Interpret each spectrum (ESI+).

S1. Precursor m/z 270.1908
89.0597:64[C4H9O2+] 133.0858:58[C6H13O3+] 151.0963:6[C6H15O4+] 177.1122:10[C8H17O4+ loss of C3H11NO2] 195.1228:4[C8H19O5+ loss of C3H9NO] 239.1487:100[C10H23O6+ loss of CH5N]
-> [M+NH4]+ of C11H24O6; best candidate, uncertain: 2,5,8,11,14-Pentaoxahexadecan-16-ol, COCCOCCOCCOCCOCCO. Class: Organooxygen compounds. (p = 0.60). RT 2.4 min.
Candidates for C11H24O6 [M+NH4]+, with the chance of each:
60% 2,5,8,11,14-Pentaoxahexadecan-16-ol, COCCOCCOCCOCCOCCO
40% none of these

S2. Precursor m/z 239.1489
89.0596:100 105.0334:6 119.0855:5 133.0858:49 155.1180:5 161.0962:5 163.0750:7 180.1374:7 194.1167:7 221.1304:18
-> By mass alone: 133.0858 C6H13O3+, 89.0596 C4H9O2+. Possible markers: 133.0858 (polyethylene glycol unit), 89.0596 (polyethylene glycol unit). Tentative formulas, best first: C10H23O6+ (score 0.42, explains 48%). RT 2.6 min.

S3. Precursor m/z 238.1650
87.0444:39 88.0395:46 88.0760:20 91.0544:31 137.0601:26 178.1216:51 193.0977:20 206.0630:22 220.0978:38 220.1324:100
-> Tentative composition C10H24NO5+. This ion alone may not settle the call. RT 2.3 min.

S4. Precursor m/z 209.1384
84.9597:13 89.0597:60[C4H9O2+] 103.0753:100[C5H11O2+] 133.0858:24[C6H13O3+ loss of C3H8O2] 143.9966:4 147.1014:6[C7H15O3+ loss of C2H6O2] 152.0817:4 191.1174:5
-> [M+H]+ of C9H20O5, probably COCCOCCOCCOCCO. Class: Organooxygen compounds. (p = 0.81). RT 2.8 min.
Candidates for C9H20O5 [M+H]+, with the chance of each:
81% COCCOCCOCCOCCO
19% none of these

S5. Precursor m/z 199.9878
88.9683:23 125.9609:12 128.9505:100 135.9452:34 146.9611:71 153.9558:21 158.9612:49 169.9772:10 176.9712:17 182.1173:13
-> Likely inorganic or metal-containing ion. (p = 0.80). RT 2.7 min.

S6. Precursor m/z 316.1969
87.0440:100[C4H7O2+] 131.0701:7[C6H11O3+] 175.0963:31 263.1485:8[C12H23O6+ loss of 2 H2O + NH3]
-> Tentative composition C12H30NO8+. (p = 0.66). RT 2.6 min.

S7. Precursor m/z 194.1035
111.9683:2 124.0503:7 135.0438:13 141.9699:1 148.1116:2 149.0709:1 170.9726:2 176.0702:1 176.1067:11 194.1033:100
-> Tentative composition C8H12N5O+. This spectrum alone may not be enough to confirm it. RT 2.4 min.

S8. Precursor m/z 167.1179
84.9597:68 102.9701:15 108.0807:6[C7H10N+ loss of C2H5NO] 112.0756:5[C6H10NO+ loss of C3H5N] 120.9807:7 125.1072:9[C7H13N2+ loss of C2H2O] 126.0912:8[C7H12NO+ loss of C2H3N] 143.9967:7 149.1072:100[C9H13N2+ loss of H2O] 167.1177:70[C9H15N2O+ precursor]
-> Likely formula C9H14N2O ([M+H]+, ion C9H15N2O+). (p = 0.82). RT 2.5 min.

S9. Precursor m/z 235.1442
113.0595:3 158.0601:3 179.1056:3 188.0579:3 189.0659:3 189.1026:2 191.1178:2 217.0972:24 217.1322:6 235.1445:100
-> Composition C13H19N2O2+; not identified further. This ion alone may not settle the call. RT 2.6 min.

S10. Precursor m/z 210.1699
86.9554:4 87.0441:21[C4H7O2+] 89.0596:39[C4H9O2+] 107.0702:100[C4H11O3+] 144.9604:5 150.0910:6 192.1002:17 192.1369:13
-> Tentative composition C9H24NO4+. (p = 0.68). RT 2.2 min.

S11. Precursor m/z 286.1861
87.0440:100[C4H7O2+] 89.0596:8[C4H9O2+] 131.0701:18[C6H11O3+] 151.0964:9[C6H15O4+] 163.0964:8 219.1226:27[C10H19O5+ loss of CH9NO2] 237.1330:9[C10H21O6+ loss of CH7NO]
-> Likely formula C11H24O7 ([M+NH4]+, ion C11H28NO7+). Class: Organooxygen compounds. (p = 0.87). RT 2.7 min.
Candidates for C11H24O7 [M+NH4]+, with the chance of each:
23% COC(O)COCCOCCOCCOCCO
77% none of these

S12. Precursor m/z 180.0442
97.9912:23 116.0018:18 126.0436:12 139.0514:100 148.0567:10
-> Likely calcium adduct ion: CaC6H10N3O+. This scan alone may not settle the call. (p = 0.88). RT 2.4 min.

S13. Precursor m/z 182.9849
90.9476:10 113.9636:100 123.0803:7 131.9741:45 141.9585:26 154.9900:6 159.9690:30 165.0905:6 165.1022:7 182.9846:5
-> Likely iron adduct ion: FeC5H7N2O2+. This scan alone may not settle the call. (p = 0.92). RT 2.4 min.

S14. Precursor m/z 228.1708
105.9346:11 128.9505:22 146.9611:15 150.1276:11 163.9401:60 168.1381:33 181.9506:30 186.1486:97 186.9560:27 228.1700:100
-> Tentative composition C11H22N3O2+. This spectrum alone may not be enough to confirm it. RT 2.7 min.

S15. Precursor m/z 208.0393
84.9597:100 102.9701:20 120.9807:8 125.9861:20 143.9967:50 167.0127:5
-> Likely calcium adduct ion: CaC7H10N3O2+. (p = 0.80). RT 2.5 min.

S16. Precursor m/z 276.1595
99.9866:2 113.0595:2[C6H9O2+] 158.0597:2[C10H8NO+] 230.1284:3 230.1536:1[C15H20NO+ loss of CH2O2] 231.1118:2 258.1225:3 258.1490:3[C16H20NO2+ loss of H2O] 259.1084:2 276.1591:100[C16H22NO3+ precursor]
-> Tentative composition C16H22NO3+. (p = 0.60). RT 2.7 min.

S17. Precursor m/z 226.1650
89.0596:49[C4H9O2+] 103.0752:100[C5H11O2+] 133.0857:32[C6H13O3+ loss of C3H11NO2] 147.1014:13[C7H15O3+ loss of C2H9NO2] 165.1120:4[C7H17O4+ loss of C2H7NO] 177.1120:4[C8H17O4+ loss of CH7NO] 209.1381:74[C9H21O5+ loss of NH3]
-> [M+NH4]+ of C9H20O5, probably COCCOCCOCCOCCO. Class: Organooxygen compounds. (p = 0.81). RT 2.8 min.
Candidates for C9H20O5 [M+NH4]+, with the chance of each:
81% COCCOCCOCCOCCO
19% none of these

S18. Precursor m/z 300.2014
89.0597:73[C4H9O2+] 133.0858:59[C6H13O3+] 151.0964:5[C6H15O4+] 177.1120:10 239.1487:100[C10H23O6+ loss of C2H7NO]
-> [M+NH4]+ of C12H26O7; best candidate, uncertain: Hexaethylene glycol, OCCOCCOCCOCCOCCOCCO. Class: Organooxygen compounds. (p = 0.53). RT 2.4 min.
Candidates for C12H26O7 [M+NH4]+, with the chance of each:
53% Hexaethylene glycol, OCCOCCOCCOCCOCCOCCO
12% CC(O)OCCOCCOCCOCCOCCO
35% none of these

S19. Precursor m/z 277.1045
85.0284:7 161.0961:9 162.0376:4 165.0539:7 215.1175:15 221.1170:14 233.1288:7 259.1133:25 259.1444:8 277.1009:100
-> By mass alone: 85.0284 C4H5O2+. RT 2.4 min.

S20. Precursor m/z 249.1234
120.0805:4[C8H10N+] 171.0585:5 190.1226:3[C12H16NO+ loss of CHNO2] 203.1184:4[C12H15N2O+ loss of CH2O2] 204.1019:3[C12H14NO2+ loss of CH3NO] 231.1131:17[C13H15N2O2+ loss of H2O] 231.1497:7 232.0968:3[C13H14NO3+ loss of NH3] 232.1332:3 249.1235:100[C13H17N2O3+ precursor]
-> Tentative composition C13H17N2O3+. (p = 0.82). RT 2.7 min.

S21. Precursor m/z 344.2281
87.0440:100[C4H7O2+] 131.0702:8[C6H11O3+] 175.0963:50[C8H15O4+] 263.1486:24[C12H23O6+ loss of C2H11NO2] 326.2173:5[C14H32NO7+ loss of H2O] 344.2248:12[C14H34NO8+ precursor]
-> [M+NH4]+ of C14H30O8; best candidate, uncertain: heptaethylene glycol, OCCOCCOCCOCCOCCOCCOCCO. (p = 0.57). RT 2.6 min.
Candidates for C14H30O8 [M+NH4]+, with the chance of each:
57% heptaethylene glycol, OCCOCCOCCOCCOCCOCCOCCO
43% none of these

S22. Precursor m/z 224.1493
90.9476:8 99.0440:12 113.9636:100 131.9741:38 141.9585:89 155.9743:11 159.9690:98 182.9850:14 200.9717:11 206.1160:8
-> No confident match or formula. RT 2.1 min.

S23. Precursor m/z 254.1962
87.0441:6[C4H7O2+] 89.0597:25[C4H9O2+] 103.0753:42[C5H11O2+] 133.0858:18[C6H13O3+] 147.1012:9 151.0964:20[C6H15O4+] 209.1384:100[C9H21O5+ loss of C2H7N] 236.1631:5
-> Likely formula C11H24O5 ([M+NH4]+, ion C11H28NO5+). Class: Organooxygen compounds. (p = 0.76). RT 2.8 min.
Candidates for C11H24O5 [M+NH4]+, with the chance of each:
21% 1-[2-[2-(2-ethoxyethoxy)ethoxy]ethoxy]-2-methoxyethane, CCOCCOCCOCCOCCOC
79% none of these

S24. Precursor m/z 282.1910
88.0391:24[C3H6NO2+] 89.0597:42[C4H9O2+] 123.0555:20 133.0853:24[C6H13O3+] 151.0965:100[C6H15O4+] 237.1251:22 264.1240:24 264.1385:20 264.1609:17 265.1190:26
-> Tentative composition C12H28NO6+. This ion alone may not settle the call. (p = 0.64). RT 2.8 min.

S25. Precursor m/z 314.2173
87.0440:100[C4H7O2+] 89.0597:34[C4H9O2+] 100.0755:10 131.0702:25[C6H11O3+] 133.0859:12[C6H13O3+] 151.0962:53[C6H15O4+] 152.0566:25 163.0963:41[C7H15O4+] 219.1225:44[C10H19O5+ loss of C3H13NO2] 237.1331:25[C10H21O6+ loss of C3H11NO]
-> Tentative composition C13H32NO7+. (p = 0.62). RT 2.7 min.

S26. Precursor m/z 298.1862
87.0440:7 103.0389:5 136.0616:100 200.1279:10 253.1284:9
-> Composition C12H28NO7+; not identified further. This scan alone may not settle the call. RT 2.6 min.

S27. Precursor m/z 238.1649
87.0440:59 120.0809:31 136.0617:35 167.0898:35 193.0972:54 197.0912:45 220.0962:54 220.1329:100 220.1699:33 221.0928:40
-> Tentative composition C10H24NO5+. This ion alone may not settle the call. RT 2.6 min.

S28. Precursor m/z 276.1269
85.0284:100[C4H5O2+] 99.9869:4 115.0211:22[C5H7OS+] 144.1018:4[C7H14NO2+] 217.0530:15[C9H13O4S+ loss of C3H9N] 258.1471:4 276.1256:80[C12H22NO4S+ precursor]
-> Tentative composition C12H22NO4S+. (p = 0.88). RT 2.4 min.

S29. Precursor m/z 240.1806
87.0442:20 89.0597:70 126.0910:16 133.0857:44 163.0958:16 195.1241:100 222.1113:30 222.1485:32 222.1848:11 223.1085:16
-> Tentative composition C10H26NO5+. This spectrum alone may not be enough to confirm it. RT 2.6 min.

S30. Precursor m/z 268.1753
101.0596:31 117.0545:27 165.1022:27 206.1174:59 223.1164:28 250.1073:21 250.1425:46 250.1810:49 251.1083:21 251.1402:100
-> Composition C11H26NO6+; not identified further. This scan alone may not settle the call. RT 2.9 min.

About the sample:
Source given for the study: environmental samples
Acquired on: Q Exactive
Preparation in this study: PPL solid-phase extraction of seawater DOM acidified to different pH; non-targeted LC-MS/MS on Q Exactive.
Study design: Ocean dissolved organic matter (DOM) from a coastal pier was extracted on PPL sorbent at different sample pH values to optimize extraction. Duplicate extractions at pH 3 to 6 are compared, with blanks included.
Extract: PPL solid-phase extraction at pH 4
Material: seawater dissolved organic matter
Setting: coastal pier, seawater
Treatment: sample pH 4 before extraction
Dataset: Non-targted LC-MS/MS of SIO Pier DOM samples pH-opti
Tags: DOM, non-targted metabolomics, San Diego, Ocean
